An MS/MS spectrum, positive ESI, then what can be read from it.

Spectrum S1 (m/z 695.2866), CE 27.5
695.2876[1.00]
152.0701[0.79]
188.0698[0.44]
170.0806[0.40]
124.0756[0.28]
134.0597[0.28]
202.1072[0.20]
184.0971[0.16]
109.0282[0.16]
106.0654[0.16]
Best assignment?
By mass alone: 124.0756 C7H10NO+, 106.0654 C7H8N+.

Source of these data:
Organism listed for the study: Oryza sativa
Acquired on: Q Exactive
Dataset: Reference metabolome of Oryza sativa, several tissues, redundant spectra removed
